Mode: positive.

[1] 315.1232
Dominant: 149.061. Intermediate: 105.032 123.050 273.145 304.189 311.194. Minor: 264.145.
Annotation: Ion formula probably C18H19O5+. A better scan would help confirm this. Eluted at 4.4 min.

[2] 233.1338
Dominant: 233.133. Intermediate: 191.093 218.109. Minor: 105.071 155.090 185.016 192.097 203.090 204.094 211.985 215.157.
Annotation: Composition C18H17+; not identified further. A better scan would help confirm this. Eluted at 4.1 min.

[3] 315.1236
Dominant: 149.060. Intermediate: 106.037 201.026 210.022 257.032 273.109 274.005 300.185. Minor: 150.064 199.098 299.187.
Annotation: Ion formula probably C18H19O5+. A better scan would help confirm this. Eluted at 4.4 min.

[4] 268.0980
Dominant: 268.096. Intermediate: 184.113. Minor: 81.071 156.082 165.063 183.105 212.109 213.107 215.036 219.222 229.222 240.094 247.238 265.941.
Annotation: Composition C16H14NO3+; not identified further. A better scan would help confirm this. Eluted at 4.6 min.

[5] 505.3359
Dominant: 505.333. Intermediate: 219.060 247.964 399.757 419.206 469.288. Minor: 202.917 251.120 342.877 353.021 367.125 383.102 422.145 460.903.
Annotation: Ion formula probably C24H50NaO9+. This ion alone may not settle the call. Eluted at 4.4 min.

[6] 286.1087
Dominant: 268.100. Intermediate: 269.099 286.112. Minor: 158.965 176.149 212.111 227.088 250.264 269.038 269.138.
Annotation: Ion formula probably C16H16NO4+. A better scan would help confirm this. Eluted at 4.5 min.

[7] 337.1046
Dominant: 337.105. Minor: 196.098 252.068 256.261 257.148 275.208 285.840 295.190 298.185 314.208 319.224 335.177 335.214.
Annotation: Ion formula probably C18H18NaO5+. This ion alone may not settle the call. Eluted at 5.9 min.

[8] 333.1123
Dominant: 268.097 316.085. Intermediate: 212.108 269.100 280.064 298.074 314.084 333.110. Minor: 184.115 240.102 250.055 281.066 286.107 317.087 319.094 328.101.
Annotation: Likely metal adduct ion. Eluted at 5.0 min.

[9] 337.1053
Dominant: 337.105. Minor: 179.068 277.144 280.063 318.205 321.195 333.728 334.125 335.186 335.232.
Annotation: Ion formula probably C18H18NaO5+. This ion alone may not settle the call. Eluted at 6.1 min.

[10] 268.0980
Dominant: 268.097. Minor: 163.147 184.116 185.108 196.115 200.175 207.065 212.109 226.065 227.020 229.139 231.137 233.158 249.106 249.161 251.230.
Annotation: Composition C16H14NO3+; not identified further. A better scan would help confirm this. Eluted at 5.1 min.

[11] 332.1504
Dominant: 149.061 [C9H9O2+]. Intermediate: 171.015 249.111 [C14H17O4+ (C4H5NO lost)]. Minor: 213.111 [C11H17O4+].
Annotation: Ion formula probably C18H22NO5+. A better scan would help confirm this. Eluted at 3.9 min.
Structure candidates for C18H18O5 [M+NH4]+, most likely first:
- Diethylene glycol dibenzoate, O=C(OCCOCCOC(=O)c1ccccc1)c1ccccc1 25%
- not listed 75%

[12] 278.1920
Dominant: 233.132 [C18H17+ (C2H7N lost)] 278.191 [precursor]. Intermediate: 218.109 234.135. Minor: 257.066 259.257.
Annotation: Ion formula probably C20H24N+. Eluted at 4.8 min.
Structure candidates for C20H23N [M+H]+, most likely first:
- Amitriptyline, CN(C)CCC=C1c2ccccc2CCc2ccccc21 13%
- not listed 87%

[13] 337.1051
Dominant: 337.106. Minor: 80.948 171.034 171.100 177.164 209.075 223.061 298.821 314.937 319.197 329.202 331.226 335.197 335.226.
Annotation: Ion formula probably C18H18NaO5+. This ion alone may not settle the call. Eluted at 5.3 min.

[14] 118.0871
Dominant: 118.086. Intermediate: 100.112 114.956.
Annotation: Ion formula probably C5H12NO2+. A better scan would help confirm this. Eluted at 4.7 min.

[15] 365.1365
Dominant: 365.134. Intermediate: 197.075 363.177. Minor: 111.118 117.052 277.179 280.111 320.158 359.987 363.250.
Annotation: Composition C20H22NaO5+; not identified further. This ion alone may not settle the call. Eluted at 6.1 min.

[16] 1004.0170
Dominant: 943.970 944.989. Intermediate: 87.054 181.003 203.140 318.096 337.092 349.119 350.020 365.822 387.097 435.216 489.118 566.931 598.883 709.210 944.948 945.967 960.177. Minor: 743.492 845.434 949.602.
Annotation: Losses from the precursor: C3H9N to 944.948. Fragments with one fitting formula: 87.054 C3H7N2O+. Eluted at 5.5 min.

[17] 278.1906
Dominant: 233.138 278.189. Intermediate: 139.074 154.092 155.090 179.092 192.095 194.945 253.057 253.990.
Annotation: Ion formula probably C20H24N+. Eluted at 4.5 min.

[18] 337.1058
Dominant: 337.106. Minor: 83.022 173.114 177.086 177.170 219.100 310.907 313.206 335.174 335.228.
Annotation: Ion formula probably C18H18NaO5+. This ion alone may not settle the call. Eluted at 5.3 min.

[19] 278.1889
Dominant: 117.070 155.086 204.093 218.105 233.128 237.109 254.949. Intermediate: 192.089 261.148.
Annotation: Fragments with one fitting formula: 155.086 C12H11+, 117.070 C9H9+. Eluted at 4.9 min.

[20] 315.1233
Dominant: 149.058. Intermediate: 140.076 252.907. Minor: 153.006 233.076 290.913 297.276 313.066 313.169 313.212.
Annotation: Ion formula probably C18H19O5+. A better scan would help confirm this. Much of the strong signal is not assigned to this ion. Eluted at 4.3 min.

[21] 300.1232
Dominant: 268.097 [C16H14NO3+ (CH4O lost)]. Intermediate: 257.254 269.099 286.107 [C16H16NO4+ (CH2 lost)] 300.124 [precursor]. Minor: 195.096 212.099 215.195 240.241 242.112 253.019 258.248 263.286 270.106 276.992 287.111 298.084.
Annotation: Likely formula C17H17NO4 ([M+H]+, ion C17H18NO4+). A better scan would help confirm this. Eluted at 4.7 min.
Structure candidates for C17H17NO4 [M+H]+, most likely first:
- COC(=O)c1cc2cc3c4c(c2oc1=O)CCCN4CCC3 (in silico) 18%
- not listed 82%

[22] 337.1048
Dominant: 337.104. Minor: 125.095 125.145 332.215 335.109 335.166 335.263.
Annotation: Ion formula probably C18H18NaO5+. This ion alone may not settle the call. Eluted at 5.8 min.

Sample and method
Instrument: maXis
Preparation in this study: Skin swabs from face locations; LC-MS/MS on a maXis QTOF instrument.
Sample metadata: run type: pooled QC
Data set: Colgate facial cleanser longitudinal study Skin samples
